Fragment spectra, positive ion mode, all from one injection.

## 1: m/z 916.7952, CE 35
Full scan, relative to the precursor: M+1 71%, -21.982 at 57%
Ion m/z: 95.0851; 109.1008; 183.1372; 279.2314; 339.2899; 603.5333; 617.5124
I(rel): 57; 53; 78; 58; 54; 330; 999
label: C7H11+; C8H13+; C11H19O2+; C18H31O2+; -; C39H71O4+; C39H69O5+
Annotation: Ion formula probably C57H106NO7+. RT = 656 s

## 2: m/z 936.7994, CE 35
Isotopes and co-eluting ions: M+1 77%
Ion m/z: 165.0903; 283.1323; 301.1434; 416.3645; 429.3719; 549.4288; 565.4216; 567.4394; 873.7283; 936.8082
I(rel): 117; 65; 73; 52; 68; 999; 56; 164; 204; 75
label: C10H13O2+; C18H19O3+; C18H21O4+; -; C29H49O2+; C37H57O3+; C37H57O4+; C37H59O4+; C58H97O5+ loss of C2H9NO; precursor
Annotation: Ion formula probably C60H106NO6+. (p = 0.69). RT = 656 s

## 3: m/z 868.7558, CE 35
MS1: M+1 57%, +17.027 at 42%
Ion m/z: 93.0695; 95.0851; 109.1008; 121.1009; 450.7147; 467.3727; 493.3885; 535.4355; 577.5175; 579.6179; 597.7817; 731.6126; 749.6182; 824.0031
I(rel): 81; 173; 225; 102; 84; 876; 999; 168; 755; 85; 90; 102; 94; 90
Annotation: Low-mass fragments fit 121.1009 C9H13+, 109.1008 C8H13+, 95.0851 C7H11+, 93.0695 C7H9+. RT = 656 s

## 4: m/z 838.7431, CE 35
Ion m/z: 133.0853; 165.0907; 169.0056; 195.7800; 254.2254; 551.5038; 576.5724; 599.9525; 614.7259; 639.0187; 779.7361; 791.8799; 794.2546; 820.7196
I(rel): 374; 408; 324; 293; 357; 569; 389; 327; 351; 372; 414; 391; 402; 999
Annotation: Low-mass fragments fit 165.0907 C10H13O2+. RT = 656 s

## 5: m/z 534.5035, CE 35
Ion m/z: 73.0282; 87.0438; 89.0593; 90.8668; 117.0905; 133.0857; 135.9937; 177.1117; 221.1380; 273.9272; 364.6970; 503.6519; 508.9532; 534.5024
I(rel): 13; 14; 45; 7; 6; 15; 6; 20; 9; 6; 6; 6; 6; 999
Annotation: Low-mass fragments fit 117.0905 C6H13O2+, 89.0593 C4H9O2+, 87.0438 C4H7O2+, 73.0282 C3H5O2+. The spectrum may be mixed. RT = 656 s

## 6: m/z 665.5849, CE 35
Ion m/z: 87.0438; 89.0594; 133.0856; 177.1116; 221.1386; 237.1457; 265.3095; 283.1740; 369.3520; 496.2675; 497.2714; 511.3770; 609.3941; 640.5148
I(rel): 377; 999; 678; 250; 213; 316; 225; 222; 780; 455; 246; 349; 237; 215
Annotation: Ion formula probably C45H77O3+. A better scan would help confirm this. Much of the strong signal is not assigned to this ion. RT = 658 s

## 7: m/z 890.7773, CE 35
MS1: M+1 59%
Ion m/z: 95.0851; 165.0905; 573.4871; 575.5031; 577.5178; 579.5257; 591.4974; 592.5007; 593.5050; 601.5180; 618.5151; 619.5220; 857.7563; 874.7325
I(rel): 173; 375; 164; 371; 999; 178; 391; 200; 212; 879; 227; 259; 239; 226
label: C7H11+; C10H13O2+; C37H65O4+; C37H67O4+; C37H69O4+; -; C37H67O5+; -; -; C39H69O4+; -; -; -; -
Annotation: Ion formula probably C55H104NO7+. RT = 658 s

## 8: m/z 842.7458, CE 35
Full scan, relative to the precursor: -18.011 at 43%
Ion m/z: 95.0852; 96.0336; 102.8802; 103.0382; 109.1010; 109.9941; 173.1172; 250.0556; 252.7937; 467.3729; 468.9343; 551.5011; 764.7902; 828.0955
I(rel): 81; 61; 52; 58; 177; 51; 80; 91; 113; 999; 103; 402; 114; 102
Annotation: Low-mass fragments fit 173.1172 C9H17O3+, 109.1010 C8H13+, 103.0382 C4H7O3+, 95.0852 C7H11+. RT = 658 s

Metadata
Organism: Homo sapiens
Acquired on: Obitrap ID-X Tribrid
Study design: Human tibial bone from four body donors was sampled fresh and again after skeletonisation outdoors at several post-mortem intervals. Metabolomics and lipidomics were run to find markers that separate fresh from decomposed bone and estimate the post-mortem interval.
Run details: method: reversed-phase C18, positive ESI, lipidomics; clinical group: deceased body donor; material: tibial bone; decomposition stage: Skeletonised; time: 219 days post-mortem
Dataset: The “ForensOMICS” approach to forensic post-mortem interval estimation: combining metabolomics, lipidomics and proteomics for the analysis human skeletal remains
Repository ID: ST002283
